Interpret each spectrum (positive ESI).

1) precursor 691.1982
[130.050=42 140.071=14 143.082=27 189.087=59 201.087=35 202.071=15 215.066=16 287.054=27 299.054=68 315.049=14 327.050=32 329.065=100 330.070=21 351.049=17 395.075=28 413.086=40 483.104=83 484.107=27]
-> Small ions: 130.050 C5H8NO3+. Eluted at 157 s.

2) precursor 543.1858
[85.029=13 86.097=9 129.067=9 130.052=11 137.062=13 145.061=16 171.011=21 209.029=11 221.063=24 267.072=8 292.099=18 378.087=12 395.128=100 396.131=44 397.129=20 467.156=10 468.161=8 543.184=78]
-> Ion formula probably C26H32NaO11+. A better scan would help confirm this. Estimated probability 0.75. Eluted at 158 s.
Annotated peaks: 543.184: C26H32NaO11+ precursor; 467.156: C22H27O11+ (C4H5Na lost); 397.129: C22H21O7+; 267.072: C9H15O9+; 221.063: C6H14NaO7+; 209.029: C6H9O8+; 85.029: C4H5O2+

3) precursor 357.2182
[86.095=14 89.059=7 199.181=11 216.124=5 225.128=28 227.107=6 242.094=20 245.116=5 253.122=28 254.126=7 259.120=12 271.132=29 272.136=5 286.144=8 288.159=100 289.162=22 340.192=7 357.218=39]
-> Candidate ion formulas, none certain: C21H29N2O3+ (score 0.36, explains 69%). Eluted at 159 s.

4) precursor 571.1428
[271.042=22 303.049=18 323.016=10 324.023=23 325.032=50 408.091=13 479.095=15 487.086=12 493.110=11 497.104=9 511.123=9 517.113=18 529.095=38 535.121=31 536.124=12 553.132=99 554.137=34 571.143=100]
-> Tentatively Chrysin 6-C-glucoside 8-C-arabinoside, O=c1cc(-c2ccccc2)oc2c(C3OCC(O)C(O)C3O)c(O)c(C3OC(CO)C(O)C(O)C3O)c(O)c12 or a related isomer (C26H28O13, [M+Na]+). Likely class: Flavonoids. Estimated probability 0.56. Eluted at 159 s.
Annotated peaks: 571.143: C26H28NaO13+ precursor; 553.132: C26H26NaO12+ (H2O lost); 529.095: C23H22NaO13+ (C3H6 lost); 497.104: C23H22NaO11+ (C3H6O2 lost); 408.091: C15H20O13+•; 325.032: C15H10NaO7+; 324.023: C15H9NaO7+•; 323.016: C15H8NaO7+; 271.042: C9H12NaO8+

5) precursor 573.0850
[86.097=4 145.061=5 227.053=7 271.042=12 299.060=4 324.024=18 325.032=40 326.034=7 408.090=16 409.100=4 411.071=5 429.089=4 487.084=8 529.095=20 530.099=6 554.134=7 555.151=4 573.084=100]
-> Tentatively Quercetin 3-O-malonylglucoside, O=C(O)CC(=O)OCC1OC(Oc2c(-c3ccc(O)c(O)c3)oc3cc(O)cc(O)c3c2=O)C(O)C(O)C1O or a related isomer (C24H22O15, [M+Na]+). Likely class: Flavonoids. Estimated probability 0.50. Eluted at 160 s.
Possible structures for C24H22O15 [M+Na]+ (probability): Quercetin 3-O-malonylglucoside, O=C(O)CC(=O)OCC1OC(Oc2c(-c3ccc(O)c(O)c3)oc3cc(O)cc(O)c3c2=O)C(O)C(O)C1O (0.50); O=C(O)CC(=O)OC1C(O)C(CO)OC(Oc2c(-c3ccc(O)c(O)c3)oc3cc(O)cc(O)c3c2=O)C1O (0.07); O=C(O)CC(=O)OC1C(Oc2c(-c3ccc(O)c(O)c3)oc3cc(O)cc(O)c3c2=O)OC(CO)C(O)C1O (0.05); something else (0.38)
Annotated peaks: 573.084: C24H22NaO15+ precursor; 529.095: C23H22NaO13+ (CO2 lost); 487.084: C21H20NaO12+ (C3H2O3 lost); 325.032: C15H10NaO7+; 324.024: C15H9NaO7+•; 271.042: C9H12NaO8+; 227.053: C8H12NaO6+

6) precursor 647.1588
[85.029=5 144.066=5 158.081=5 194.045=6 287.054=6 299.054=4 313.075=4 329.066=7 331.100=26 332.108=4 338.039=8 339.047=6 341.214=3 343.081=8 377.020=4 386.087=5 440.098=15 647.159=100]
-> Likely isorhamnetin-3-O-rutinoside, COc1cc(-c2oc3cc(O)cc(O)c3c(=O)c2OC2OC(COC3OC(C)C(O)C(O)C3O)C(O)C(O)C2O)ccc1O or a close isomer (C28H32O16, [M+Na]+). Estimated probability 0.80. Eluted at 161 s.
Annotated peaks: 647.159: C28H32NaO16+ precursor; 339.047: C16H12NaO7+; 338.039: C16H11NaO7+•; 331.100: C12H20NaO9+; 329.066: C17H13O7+; 85.029: C4H5O2+

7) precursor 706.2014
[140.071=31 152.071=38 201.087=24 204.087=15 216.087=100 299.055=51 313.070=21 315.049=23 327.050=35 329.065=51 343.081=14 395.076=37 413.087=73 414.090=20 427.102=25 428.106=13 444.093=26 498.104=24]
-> Ion formula probably C32H36NO17+. Estimated probability 0.56. Eluted at 161 s.
Annotated peaks: 498.104: C24H20NO11+; 444.093: C21H18NO10+; 428.106: C14H22NO14+; 427.102: C22H19O9+; 413.087: C21H17O9+; 395.076: C21H15O8+; 343.081: C18H15O7+; 329.065: C17H13O7+; 327.050: C17H11O7+; 315.049: C16H11O7+; 313.070: C17H13O6+; 299.055: C16H11O6+; 216.087: C9H14NO5+; 204.087: C8H14NO5+; 152.071: C8H10NO2+; 140.071: C7H10NO2+

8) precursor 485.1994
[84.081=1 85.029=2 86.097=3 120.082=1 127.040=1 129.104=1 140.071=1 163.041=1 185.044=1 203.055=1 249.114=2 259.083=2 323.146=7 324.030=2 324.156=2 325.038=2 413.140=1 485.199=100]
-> Precursor loses C6H10O5 to 323.146. Small ions: 140.071 C7H10NO2+, 120.082 C8H10N+, 86.097 C5H12N+, 85.029 C4H5O2+, 84.081 C5H10N+. Often a marker: 86.097 (leucine or isoleucine immonium); isomers are possible. Eluted at 161 s.

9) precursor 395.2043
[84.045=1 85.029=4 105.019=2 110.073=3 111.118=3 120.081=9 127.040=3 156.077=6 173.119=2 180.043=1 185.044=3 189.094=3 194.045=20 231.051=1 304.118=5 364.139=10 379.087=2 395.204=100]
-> Small ions: 120.081 C8H10N+, 111.118 C8H15+, 105.019 C3H5O4+, 85.029 C4H5O2+, 84.045 C4H6NO+. Often a marker: 120.081 (phenylalanine immonium); isomers are possible. Eluted at 162 s.

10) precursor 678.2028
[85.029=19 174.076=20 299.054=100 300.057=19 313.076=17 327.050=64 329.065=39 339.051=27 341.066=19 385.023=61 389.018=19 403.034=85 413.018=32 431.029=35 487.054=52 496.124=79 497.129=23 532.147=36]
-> Ion C31H36NO16+, likely [M+H]+ of C31H35NO16; structure open. Estimated probability 0.81. Eluted at 162 s.
Annotated peaks: 532.147: C25H26NO12+; 496.124: C25H22NO10+; 413.018: C12H13O16+; 403.034: C11H15O16+; 389.018: C10H13O16+; 385.023: C11H13O15+; 341.066: C18H13O7+; 339.051: C18H11O7+; 329.065: C17H13O7+; 327.050: C17H11O7+; 313.076: C10H17O11+; 299.054: C16H11O6+; 174.076: C7H12NO4+; 85.029: C4H5O2+

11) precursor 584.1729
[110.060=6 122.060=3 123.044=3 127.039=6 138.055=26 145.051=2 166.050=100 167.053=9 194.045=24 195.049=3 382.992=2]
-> Ion formula probably C24H30N3O14+. Estimated probability 0.50. Eluted at 163 s.
Annotated peaks: 194.045: C9H8NO4+; 166.050: C8H8NO3+; 138.055: C7H8NO2+; 127.039: C6H7O3+; 110.060: C6H8NO+

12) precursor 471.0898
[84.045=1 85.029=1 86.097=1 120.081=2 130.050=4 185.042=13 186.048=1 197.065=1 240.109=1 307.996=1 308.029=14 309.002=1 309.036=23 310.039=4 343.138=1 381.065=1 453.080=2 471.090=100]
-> Likely Kaempferol-3-O-glucoside, O=c1c(OC2OC(CO)C(O)C(O)C2O)c(-c2ccc(O)cc2)oc2cc(O)cc(O)c12 or a close isomer (C21H20O11, [M+Na]+). Likely class: Flavonoids. Estimated probability 0.80. Eluted at 164 s.
Possible structures for C21H20O11 [M+Na]+ (probability): Kaempferol-3-O-glucoside, O=c1c(OC2OC(CO)C(O)C(O)C2O)c(-c2ccc(O)cc2)oc2cc(O)cc(O)c12 (0.80); kaempferol 3-O-glucofuranoside, O=c1c(OC2OC(C(O)CO)C(O)C2O)c(-c2ccc(O)cc2)oc2cc(O)cc(O)c12 (0.04); something else (0.16)
Annotated peaks: 471.090: C21H20NaO11+ precursor; 453.080: C21H18NaO10+ (H2O lost); 309.036: C15H10NaO6+; 308.029: C15H9NaO6+•; 185.042: C6H10NaO5+; 85.029: C4H5O2+

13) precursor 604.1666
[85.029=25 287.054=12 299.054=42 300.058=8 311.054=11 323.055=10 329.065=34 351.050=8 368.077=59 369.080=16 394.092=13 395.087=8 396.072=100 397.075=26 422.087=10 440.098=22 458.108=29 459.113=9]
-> Ion C28H30NO14+, likely [M+H]+ of C28H29NO14; structure open. Likely class: Flavonoids. Estimated probability 0.86. Eluted at 165 s.
Annotated peaks: 458.108: C22H20NO10+; 440.098: C22H18NO9+; 422.087: C22H16NO8+; 396.072: C20H14NO8+; 394.092: C21H16NO7+; 368.077: C19H14NO7+; 351.050: C19H11O7+; 329.065: C17H13O7+; 323.055: C18H11O6+; 311.054: C17H11O6+; 299.054: C16H11O6+; 287.054: C15H11O6+; 85.029: C4H5O2+

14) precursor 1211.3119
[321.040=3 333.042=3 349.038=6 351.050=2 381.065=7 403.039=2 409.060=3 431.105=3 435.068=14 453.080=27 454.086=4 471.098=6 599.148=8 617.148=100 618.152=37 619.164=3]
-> Composition C54H60NaO30+; not identified further. Some main peaks are unassigned, so the spectrum may be mixed. Eluted at 166 s.

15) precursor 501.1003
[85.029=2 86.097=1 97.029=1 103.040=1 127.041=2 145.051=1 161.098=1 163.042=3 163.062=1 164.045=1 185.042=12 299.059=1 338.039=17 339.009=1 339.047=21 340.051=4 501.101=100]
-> Tentatively Isorhamnetin-3-O-glucoside, COc1cc(-c2oc3cc(O)cc(O)c3c(=O)c2OC2OC(CO)C(O)C(O)C2O)ccc1O or a related isomer (C22H22O12, [M+Na]+). Likely class: Flavonoids. Estimated probability 0.63. Eluted at 166 s.
Possible structures for C22H22O12 [M+Na]+ (probability): Isorhamnetin-3-O-glucoside, COc1cc(-c2oc3cc(O)cc(O)c3c(=O)c2OC2OC(CO)C(O)C(O)C2O)ccc1O (0.63); Rhamnetin 3-galactoside, COc1cc(O)c2c(=O)c(OC3OC(CO)C(O)C(O)C3O)c(-c3ccc(O)c(O)c3)oc2c1 (0.20); something else (0.17)
Annotated peaks: 501.101: C22H22NaO12+ precursor; 339.047: C16H12NaO7+; 338.039: C16H11NaO7+•; 185.042: C6H10NaO5+; 85.029: C4H5O2+

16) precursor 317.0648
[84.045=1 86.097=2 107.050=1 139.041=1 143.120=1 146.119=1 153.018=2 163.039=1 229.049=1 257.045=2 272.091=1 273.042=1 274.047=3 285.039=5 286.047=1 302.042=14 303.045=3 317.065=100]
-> Precursor loses CH4O to 285.039, C2H4O2 to 257.045. Small ions: 107.050 C7H7O+, 86.097 C5H12N+, 84.045 C4H6NO+. Eluted at 166 s.

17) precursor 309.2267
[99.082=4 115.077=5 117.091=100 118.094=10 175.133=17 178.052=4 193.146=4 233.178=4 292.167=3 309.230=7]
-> Ion C15H33O6+, likely [M+H]+ of C15H32O6; structure open. Likely class: Organooxygen compounds. A better scan would help confirm this. Estimated probability 0.88. Eluted at 169 s.
Possible structures for C15H32O6 [M+H]+ (probability): PPG (5), CC(O)COC(C)COC(C)COC(C)COC(C)CO (0.20); OCCCOCCCOCCCOCCCOCCCO (0.07); CC(O)COCC(C)OC(C)COCC(C)OC(C)CO (0.03); something else (0.70)
Annotated peaks: 309.230: C15H33O6+ precursor; 175.133: C9H19O3+; 117.091: C6H13O2+

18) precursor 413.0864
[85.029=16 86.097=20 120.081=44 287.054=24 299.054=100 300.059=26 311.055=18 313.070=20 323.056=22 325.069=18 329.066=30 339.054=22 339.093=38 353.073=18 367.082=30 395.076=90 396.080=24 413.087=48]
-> Precursor loses H2O to 395.076, CH2O2 to 367.082. Small ions: 120.081 C8H10N+, 86.097 C5H12N+, 85.029 C4H5O2+. Often a marker: 120.081 (phenylalanine immonium), 86.097 (leucine or isoleucine immonium); isomers are possible. Eluted at 169 s.

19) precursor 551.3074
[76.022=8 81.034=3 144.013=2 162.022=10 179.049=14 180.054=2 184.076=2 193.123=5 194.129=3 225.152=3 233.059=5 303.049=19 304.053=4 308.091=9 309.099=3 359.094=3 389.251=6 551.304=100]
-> Ion formula probably C24H48NaO12+. This ion alone may not settle the call. Eluted at 169 s.

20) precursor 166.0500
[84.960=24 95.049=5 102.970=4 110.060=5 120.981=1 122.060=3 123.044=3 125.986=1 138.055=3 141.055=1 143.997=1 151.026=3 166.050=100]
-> Reads as calcium adduct ion (CaC2H12N3O3+). Estimated probability 0.59. Eluted at 170 s.

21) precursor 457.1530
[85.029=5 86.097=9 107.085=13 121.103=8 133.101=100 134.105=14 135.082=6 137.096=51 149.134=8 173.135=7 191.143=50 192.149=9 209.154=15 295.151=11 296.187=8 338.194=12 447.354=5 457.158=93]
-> Small ions: 133.101 C10H13+, 107.085 C8H11+, 86.097 C5H12N+, 85.029 C4H5O2+. Eluted at 171 s.

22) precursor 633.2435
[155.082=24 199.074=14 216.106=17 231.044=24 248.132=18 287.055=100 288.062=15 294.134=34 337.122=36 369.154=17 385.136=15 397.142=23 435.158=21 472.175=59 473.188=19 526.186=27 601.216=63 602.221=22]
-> Precursor loses CH4O to 601.216. Eluted at 172 s.

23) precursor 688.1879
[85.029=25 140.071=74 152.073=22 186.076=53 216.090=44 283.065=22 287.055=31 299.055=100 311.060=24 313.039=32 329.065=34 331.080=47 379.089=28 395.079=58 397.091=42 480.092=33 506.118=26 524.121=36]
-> Small ions: 85.029 C4H5O2+. Eluted at 172 s.

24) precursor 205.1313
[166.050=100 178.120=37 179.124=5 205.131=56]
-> Ion formula probably C10H18N2NaO+. Some main peaks are unassigned, so the spectrum may be mixed. Eluted at 172 s.

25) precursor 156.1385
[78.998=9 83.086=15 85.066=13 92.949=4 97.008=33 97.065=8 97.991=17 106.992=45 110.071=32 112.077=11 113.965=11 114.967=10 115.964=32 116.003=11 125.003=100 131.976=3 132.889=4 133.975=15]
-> Ion formula probably C9H18NO+. May be an in-source fragment. Some main peaks are unassigned, so the spectrum may be mixed. Eluted at 173 s.

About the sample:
Organism: Zea mays
Acquired on: Q-Exactive
Preparation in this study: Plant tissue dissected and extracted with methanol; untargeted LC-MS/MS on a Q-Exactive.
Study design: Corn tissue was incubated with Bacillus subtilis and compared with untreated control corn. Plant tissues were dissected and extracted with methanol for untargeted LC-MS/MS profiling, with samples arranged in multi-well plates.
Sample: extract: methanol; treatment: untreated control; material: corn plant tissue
Title: Corn-Bacillus Interaction V
Accession: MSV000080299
